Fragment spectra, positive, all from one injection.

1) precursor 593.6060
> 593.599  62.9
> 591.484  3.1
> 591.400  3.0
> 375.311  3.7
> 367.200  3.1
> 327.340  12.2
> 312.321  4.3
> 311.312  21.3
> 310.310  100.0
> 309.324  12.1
Tentative composition C38H77N2O2+. This scan alone may not settle the call. (p = 0.72). Observed at 8.8 min.
Ranked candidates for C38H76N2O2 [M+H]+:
  CCCCCCCCCCCCCCCCCC(=O)NCCNC(=O)CCCCCCCCCCCCCCCCC 0.24
  CC(C)CCCCCCCCCCCCCCC(=O)NCCNC(=O)CCCCCCCCCCCCCCC(C)C 0.09
  other 0.67
Assigned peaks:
  310.310 C20H40NO+
  327.340 C20H43N2O+
  593.599 precursor

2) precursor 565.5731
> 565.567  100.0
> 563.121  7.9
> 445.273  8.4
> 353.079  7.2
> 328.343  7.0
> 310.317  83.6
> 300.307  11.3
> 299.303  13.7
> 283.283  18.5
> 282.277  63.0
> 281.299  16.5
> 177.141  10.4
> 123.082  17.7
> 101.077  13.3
Ion formula C36H73N2O2+; adduct and structure open. This scan alone may not settle the call. Observed at 8.7 min.

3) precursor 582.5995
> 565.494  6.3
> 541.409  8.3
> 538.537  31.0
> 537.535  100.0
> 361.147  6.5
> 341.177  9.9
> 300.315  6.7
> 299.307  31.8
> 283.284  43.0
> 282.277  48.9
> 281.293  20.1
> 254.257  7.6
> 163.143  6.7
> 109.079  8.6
[M+NH4]+ of C36H72N2O2; a weak lead is N-[2-(hexadecanoylamino)ethyl]octadecanamide, CCCCCCCCCCCCCCCCCC(=O)NCCNC(=O)CCCCCCCCCCCCCCC or something close to it. This scan alone may not settle the call. (p = 0.66). Observed at 8.6 min.
Ranked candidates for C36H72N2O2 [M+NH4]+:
  N-[2-(hexadecanoylamino)ethyl]octadecanamide, CCCCCCCCCCCCCCCCCC(=O)NCCNC(=O)CCCCCCCCCCCCCCC 0.66
  other 0.34
Assigned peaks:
  163.143 C7H19N2O2+
  282.277 C18H36NO+
  299.307 C18H39N2O+
  537.535 C34H69N2O2+ (C2H7N lost)

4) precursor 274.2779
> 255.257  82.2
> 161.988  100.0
Tentative composition C16H36NO2+. This scan alone may not settle the call. Observed at 8.7 min.

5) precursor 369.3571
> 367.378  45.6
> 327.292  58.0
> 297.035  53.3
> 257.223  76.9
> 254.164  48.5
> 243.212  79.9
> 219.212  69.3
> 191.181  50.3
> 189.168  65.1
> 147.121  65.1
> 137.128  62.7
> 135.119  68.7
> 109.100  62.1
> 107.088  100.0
Tentative composition C27H45+. This scan alone may not settle the call. Observed at 8.7 min.

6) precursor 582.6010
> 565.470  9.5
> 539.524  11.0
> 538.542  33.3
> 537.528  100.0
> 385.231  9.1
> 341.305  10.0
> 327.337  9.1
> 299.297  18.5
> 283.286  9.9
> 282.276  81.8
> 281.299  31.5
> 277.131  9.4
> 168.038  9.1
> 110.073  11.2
Tentative composition C36H76N3O2+. This scan alone may not settle the call. Observed at 8.6 min.

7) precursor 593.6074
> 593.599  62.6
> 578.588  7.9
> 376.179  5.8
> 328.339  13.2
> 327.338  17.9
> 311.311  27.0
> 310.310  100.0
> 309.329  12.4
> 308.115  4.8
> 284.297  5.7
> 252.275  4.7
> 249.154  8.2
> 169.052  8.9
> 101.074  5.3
Likely CCCCCCCCCCCCCCCCCC(=O)NCCNC(=O)CCCCCCCCCCCCCCCCC or a close isomer (C38H76N2O2, [M+H]+). Class: Fatty Acyls. (p = 0.71). Observed at 8.8 min.
Ranked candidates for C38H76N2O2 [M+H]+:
  CCCCCCCCCCCCCCCCCC(=O)NCCNC(=O)CCCCCCCCCCCCCCCCC 0.71
  other 0.29
Assigned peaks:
  284.297 C18H38NO+
  309.329 C20H41N2+
  310.310 C20H40NO+
  327.338 C20H43N2O+
  593.599 precursor

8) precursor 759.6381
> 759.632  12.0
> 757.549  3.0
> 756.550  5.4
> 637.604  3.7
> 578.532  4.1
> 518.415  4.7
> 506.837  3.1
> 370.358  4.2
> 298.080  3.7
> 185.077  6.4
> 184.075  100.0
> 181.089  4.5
Likely formula C43H87N2O6P ([M+H]+, ion C43H88N2O6P+). (p = 0.81). Observed at 8.5 min.

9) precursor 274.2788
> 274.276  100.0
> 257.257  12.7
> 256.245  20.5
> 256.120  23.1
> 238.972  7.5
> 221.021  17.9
Tentative composition C16H36NO2+. This scan alone may not settle the call. Observed at 8.8 min.

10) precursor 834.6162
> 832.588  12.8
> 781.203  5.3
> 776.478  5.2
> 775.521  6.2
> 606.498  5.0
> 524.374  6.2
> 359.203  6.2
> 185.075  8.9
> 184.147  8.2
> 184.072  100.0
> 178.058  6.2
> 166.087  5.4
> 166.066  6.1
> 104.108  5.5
Tentative composition C48H85NO8P+. This scan alone may not settle the call. (p = 0.79). Observed at 8.7 min.
Assigned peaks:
  104.108 C5H14NO+
  166.066 C12H8N+
  166.087 C9H12NO2+

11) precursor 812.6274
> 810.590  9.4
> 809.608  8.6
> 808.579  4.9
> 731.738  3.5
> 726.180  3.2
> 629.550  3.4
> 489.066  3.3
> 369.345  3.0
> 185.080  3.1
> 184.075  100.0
[M+H]+ of PC 38:3, C46H86NO8P. This scan alone may not settle the call. (p = 0.93). Observed at 8.8 min.

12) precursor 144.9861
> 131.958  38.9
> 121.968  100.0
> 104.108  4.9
Likely inorganic or metal-containing ion. This scan alone may not settle the call. (p = 0.77). Observed at 8.5 min.

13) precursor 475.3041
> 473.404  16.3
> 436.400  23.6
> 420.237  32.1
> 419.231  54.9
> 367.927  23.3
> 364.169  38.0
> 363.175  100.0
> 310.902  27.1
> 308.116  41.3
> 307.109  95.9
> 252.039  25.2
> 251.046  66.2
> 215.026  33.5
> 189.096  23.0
Tentative composition C28H44O4P+. (p = 0.59). Observed at 8.4 min.
Ranked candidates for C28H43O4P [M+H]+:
  bis(2,4-ditert-butylphenyl) hydrogen phosphate, CC(C)(C)c1ccc(OP(=O)(O)Oc2ccc(C(C)(C)C)cc2C(C)(C)C)c(C(C)(C)C)c1 0.27
  other 0.73
Assigned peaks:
  251.046 C12H12O4P+
  307.109 C16H20O4P+
  363.175 C20H28O4P+

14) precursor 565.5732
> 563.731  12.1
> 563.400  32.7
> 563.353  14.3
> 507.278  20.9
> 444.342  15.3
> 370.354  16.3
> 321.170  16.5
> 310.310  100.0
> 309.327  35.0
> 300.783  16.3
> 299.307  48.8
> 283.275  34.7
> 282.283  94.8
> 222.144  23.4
[M+H]+ of C36H72N2O2; a weak lead is N-[2-(hexadecanoylamino)ethyl]octadecanamide, CCCCCCCCCCCCCCCCCC(=O)NCCNC(=O)CCCCCCCCCCCCCCC or something close to it. This scan alone may not settle the call. (p = 0.68). Observed at 8.7 min.
Ranked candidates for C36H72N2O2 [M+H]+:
  N-[2-(hexadecanoylamino)ethyl]octadecanamide, CCCCCCCCCCCCCCCCCC(=O)NCCNC(=O)CCCCCCCCCCCCCCC 0.68
  other 0.32
Assigned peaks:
  282.283 C18H36NO+
  283.275 C17H35N2O+
  299.307 C18H39N2O+
  309.327 C20H41N2+
  310.310 C20H40NO+

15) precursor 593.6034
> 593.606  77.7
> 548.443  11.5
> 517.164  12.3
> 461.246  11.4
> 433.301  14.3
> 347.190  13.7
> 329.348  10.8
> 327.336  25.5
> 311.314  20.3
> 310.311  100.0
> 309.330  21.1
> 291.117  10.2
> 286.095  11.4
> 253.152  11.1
Tentative composition C38H77N2O2+. (p = 0.60). Observed at 8.7 min.
Ranked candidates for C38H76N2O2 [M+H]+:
  CCCCCCCCCCCCCCCCCC(=O)NCCNC(=O)CCCCCCCCCCCCCCCCC 0.43
  CC(C)CCCCCCCCCCCCCCC(=O)NCCNC(=O)CCCCCCCCCCCCCCC(C)C 0.04
  other 0.53
Assigned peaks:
  309.330 C20H41N2+
  310.311 C20H40NO+
  327.336 C20H43N2O+
  593.606 precursor

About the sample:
Species: Homo sapiens
Mass spectrometer: maXis
Study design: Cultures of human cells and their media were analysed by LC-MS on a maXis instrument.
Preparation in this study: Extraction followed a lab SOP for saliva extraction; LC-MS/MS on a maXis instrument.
Material: cell culture
Method: maXis
Title: Human cell cultures
MassIVE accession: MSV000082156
